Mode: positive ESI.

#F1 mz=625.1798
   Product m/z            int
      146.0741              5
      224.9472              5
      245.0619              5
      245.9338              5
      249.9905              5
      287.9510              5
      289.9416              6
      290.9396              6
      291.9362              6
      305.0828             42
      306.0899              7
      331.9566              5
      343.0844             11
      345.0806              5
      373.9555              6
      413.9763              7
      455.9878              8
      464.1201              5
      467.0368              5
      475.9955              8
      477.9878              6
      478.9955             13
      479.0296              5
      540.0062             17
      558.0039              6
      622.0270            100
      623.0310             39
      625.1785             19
Composition C28H33O16+; not identified further. This scan alone may not settle the call. Much of the strong signal is not assigned to this ion. tR 93 s.

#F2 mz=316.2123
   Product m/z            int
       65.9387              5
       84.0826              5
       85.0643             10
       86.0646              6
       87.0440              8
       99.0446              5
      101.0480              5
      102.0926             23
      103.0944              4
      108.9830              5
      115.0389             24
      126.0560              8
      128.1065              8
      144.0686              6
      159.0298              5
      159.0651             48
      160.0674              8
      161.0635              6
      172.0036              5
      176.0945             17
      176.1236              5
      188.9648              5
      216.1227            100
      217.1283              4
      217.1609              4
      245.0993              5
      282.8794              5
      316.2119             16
Likely formula C16H29NO5 ([M+H]+, ion C16H30NO5+). Estimated probability 0.77. tR 116 s.
Chance of each structure for C16H29NO5 [M+H]+: COC(=O)CCC(=O)OCCN1C(C)(C)CC(O)CC1(C)C: 39%; C=C(CC(=O)OC)OOCCN1C(C)(C)CC(O)CC1(C)C: 13%; none of these: 48%

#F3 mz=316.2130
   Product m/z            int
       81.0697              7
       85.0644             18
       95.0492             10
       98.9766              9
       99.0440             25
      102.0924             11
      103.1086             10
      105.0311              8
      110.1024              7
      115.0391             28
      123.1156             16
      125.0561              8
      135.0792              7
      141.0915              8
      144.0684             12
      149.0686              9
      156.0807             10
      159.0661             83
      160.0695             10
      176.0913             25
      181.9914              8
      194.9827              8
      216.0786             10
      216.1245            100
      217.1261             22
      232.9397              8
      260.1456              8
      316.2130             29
Fragments: 216.1245 C10H18NO4+, 176.0913 C7H14NO4+, 159.0661 C7H11O4+, 115.0391 C5H7O3+, 99.0440 C5H7O2+, 85.0644 C5H9O+. [M+H]+ of C16H29NO5; best candidate, uncertain: COC(=O)CCC(=O)OCCN1C(C)(C)CC(O)CC1(C)C. Estimated probability 0.67. tR 117 s.
Chance of each structure for C16H29NO5 [M+H]+: COC(=O)CCC(=O)OCCN1C(C)(C)CC(O)CC1(C)C: 67%; none of these: 33%

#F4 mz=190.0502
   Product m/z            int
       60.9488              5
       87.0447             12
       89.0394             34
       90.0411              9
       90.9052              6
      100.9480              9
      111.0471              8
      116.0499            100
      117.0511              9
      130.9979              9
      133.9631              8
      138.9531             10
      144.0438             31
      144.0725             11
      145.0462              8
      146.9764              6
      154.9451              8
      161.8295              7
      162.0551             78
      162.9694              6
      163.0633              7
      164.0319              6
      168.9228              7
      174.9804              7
Precursor loses CO to 162.0551, CH2O2 to 144.0438, C2H2O3 to 116.0499. [M+H]+ of C10H7NO3, probably Kynurenic acid, O=C(O)c1cc(=O)c2ccccc2[nH]1. Likely class: Quinolines and derivatives. This scan alone may not settle the call. Estimated probability 0.74. tR 124 s.
Chance of each structure for C10H7NO3 [M+H]+: Kynurenic acid, O=C(O)c1cc(=O)c2ccccc2[nH]1: 74%; 8-hydroxy-2-quinolinecarboxylic acid, O=C(O)c1ccc2cccc(O)c2n1: 5%; none of these: 21%

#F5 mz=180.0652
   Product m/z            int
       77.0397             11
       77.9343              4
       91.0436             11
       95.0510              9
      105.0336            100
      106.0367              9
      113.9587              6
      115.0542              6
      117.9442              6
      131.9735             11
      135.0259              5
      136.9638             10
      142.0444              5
Precursor loses C2H5NO2 to 105.0336. Composition C9H10NO3+; not identified further. Likely class: Benzene and substituted derivatives. This scan alone may not settle the call. Estimated probability 0.98. tR 125 s.

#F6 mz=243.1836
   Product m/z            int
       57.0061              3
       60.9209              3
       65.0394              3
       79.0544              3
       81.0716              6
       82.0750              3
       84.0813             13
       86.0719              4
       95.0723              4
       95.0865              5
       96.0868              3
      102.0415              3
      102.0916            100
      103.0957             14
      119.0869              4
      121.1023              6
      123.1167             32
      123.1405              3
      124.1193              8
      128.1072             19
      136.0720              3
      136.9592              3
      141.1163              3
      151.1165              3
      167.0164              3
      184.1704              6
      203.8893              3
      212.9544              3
By mass alone: 121.1023 C9H13+, 84.0813 C5H10N+, 81.0716 C6H9+. tR 136 s.

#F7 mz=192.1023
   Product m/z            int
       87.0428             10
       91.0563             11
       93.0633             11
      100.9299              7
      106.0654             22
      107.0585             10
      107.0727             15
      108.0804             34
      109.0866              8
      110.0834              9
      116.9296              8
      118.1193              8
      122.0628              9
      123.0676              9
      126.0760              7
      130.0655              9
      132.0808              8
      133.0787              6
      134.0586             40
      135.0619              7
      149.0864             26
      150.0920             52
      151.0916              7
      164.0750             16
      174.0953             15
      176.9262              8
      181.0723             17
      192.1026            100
Precursor loses C2H2O to 150.0920, C2H4O2 to 132.0808. Fragments: 150.0920 C9H12NO+, 108.0804 C7H10N+. Composition C11H14NO2+; not identified further. tR 161 s.

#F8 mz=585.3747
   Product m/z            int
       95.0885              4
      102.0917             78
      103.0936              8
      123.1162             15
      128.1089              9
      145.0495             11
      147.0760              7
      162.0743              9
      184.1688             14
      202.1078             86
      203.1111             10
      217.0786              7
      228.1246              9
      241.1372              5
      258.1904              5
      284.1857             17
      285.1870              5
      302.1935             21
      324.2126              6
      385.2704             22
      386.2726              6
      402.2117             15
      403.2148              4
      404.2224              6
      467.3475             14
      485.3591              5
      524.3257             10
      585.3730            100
Fragments: 385.2704 C20H37N2O5+, 302.1935 C22H24N+, 284.1857 C15H26NO4+, 202.1078 C9H16NO4+, 123.1162 C9H15+, 102.0917 C5H12NO+. Best ion formula, uncertain: C30H53N2O9+. Estimated probability 0.74. tR 170 s.

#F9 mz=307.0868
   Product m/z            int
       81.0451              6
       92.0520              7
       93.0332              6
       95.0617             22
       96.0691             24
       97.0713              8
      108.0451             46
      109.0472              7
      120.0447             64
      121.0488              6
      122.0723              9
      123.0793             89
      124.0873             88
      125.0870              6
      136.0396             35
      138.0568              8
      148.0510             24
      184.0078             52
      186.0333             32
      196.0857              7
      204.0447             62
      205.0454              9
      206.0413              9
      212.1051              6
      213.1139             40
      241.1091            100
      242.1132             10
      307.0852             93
[M+H]+ of C13H14N4O3S, probably Cc1cc(C)nc(NS(=O)(=O)c2ccc(NC=O)cc2)n1. Likely class: Benzene and substituted derivatives. Estimated probability 0.71. tR 178 s.
Chance of each structure for C13H14N4O3S [M+H]+: Cc1cc(C)nc(NS(=O)(=O)c2ccc(NC=O)cc2)n1: 71%; none of these: 29%

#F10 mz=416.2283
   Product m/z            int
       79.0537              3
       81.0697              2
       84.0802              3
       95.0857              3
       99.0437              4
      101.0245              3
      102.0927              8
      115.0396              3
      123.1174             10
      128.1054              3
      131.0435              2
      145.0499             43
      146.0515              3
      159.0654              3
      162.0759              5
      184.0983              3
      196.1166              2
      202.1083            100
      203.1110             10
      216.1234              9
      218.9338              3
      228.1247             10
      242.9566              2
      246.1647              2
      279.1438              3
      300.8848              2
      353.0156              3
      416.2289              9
Likely formula C20H33NO8 ([M+H]+, ion C20H34NO8+). Estimated probability 0.80. tR 192 s.
Chance of each structure for C20H33NO8 [M+H]+: COC(=O)CCC(=O)OC1CC(C)(C)N(CCOC(=O)CCC(=O)O)C(C)(C)C1 (in silico): 18%; none of these: 82%

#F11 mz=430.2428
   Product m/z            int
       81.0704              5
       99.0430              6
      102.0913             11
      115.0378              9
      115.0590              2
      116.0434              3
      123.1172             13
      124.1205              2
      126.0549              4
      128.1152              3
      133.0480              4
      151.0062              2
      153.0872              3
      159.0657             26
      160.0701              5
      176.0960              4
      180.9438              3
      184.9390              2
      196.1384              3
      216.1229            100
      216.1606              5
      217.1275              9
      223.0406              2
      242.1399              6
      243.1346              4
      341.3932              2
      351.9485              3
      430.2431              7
[M+H]+ of C21H35NO8, probably COC(=O)CCC(=O)OCCN1C(C)(C)CC(OC(=O)CCC(=O)OC)CC1(C)C. Estimated probability 0.76. tR 216 s.
Chance of each structure for C21H35NO8 [M+H]+: COC(=O)CCC(=O)OCCN1C(C)(C)CC(OC(=O)CCC(=O)OC)CC1(C)C: 76%; none of these: 24%

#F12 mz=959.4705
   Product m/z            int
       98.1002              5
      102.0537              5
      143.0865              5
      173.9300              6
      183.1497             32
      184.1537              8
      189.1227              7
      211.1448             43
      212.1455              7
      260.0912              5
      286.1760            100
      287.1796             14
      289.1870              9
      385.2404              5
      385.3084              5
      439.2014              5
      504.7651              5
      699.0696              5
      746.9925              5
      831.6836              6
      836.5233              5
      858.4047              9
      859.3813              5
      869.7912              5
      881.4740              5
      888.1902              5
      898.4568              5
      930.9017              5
By mass alone: 143.0865 C11H11+, 102.0537 C4H8NO2+. tR 224 s.

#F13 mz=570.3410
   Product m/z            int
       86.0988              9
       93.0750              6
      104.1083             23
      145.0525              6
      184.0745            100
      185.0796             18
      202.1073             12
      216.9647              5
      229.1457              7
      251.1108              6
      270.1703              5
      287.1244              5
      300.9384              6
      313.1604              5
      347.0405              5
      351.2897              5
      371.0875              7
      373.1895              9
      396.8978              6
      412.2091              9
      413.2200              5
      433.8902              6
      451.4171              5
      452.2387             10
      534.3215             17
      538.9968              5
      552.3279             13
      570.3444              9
Precursor loses H2O to 552.3279, 2 H2O to 534.3215. By mass alone: 104.1083 C5H14NO+. Tentative formulas, best first: C26H53NO10P+ (80% of fragment height); C33H48NO7+ (77% of fragment height); C31H49NNaO7+ (77% of fragment height). tR 252 s.

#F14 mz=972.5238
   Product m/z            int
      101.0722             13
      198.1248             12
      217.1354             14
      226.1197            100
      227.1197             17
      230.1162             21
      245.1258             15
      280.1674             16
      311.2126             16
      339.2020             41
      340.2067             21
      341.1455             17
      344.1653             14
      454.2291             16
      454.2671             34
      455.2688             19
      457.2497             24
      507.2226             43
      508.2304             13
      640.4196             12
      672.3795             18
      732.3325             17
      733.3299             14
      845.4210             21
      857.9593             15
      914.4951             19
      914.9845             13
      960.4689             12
By mass alone: 101.0722 C4H9N2O+. tR 261 s.

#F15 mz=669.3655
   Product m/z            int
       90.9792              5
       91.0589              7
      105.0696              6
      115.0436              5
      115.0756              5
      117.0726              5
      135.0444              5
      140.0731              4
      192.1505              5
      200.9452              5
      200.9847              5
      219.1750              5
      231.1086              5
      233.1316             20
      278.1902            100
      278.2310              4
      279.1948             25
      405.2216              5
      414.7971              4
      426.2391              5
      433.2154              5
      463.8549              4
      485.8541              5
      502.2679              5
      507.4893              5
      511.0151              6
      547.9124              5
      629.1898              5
Best ion formula, uncertain: C42H50N2NaO4+. This scan alone may not settle the call. Estimated probability 0.89. tR 291 s.
Chance of each structure for C21H25NO2 [2M+Na]+: CN(C)CCCC1(OC=O)c2ccccc2CCc2ccccc21 (in silico): 12%; none of these: 88%

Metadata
Source: Homo sapiens
MS platform: maXis
Study design: Untargeted LC-MS metabolomics of human breast milk samples to detect maternal drugs and dietary compounds in milk. The runs are milk samples from mothers plus blanks; there is no experimental group design.
Sample: material: breast milk; method: RPLC positive mode, maXis impact HD
Title: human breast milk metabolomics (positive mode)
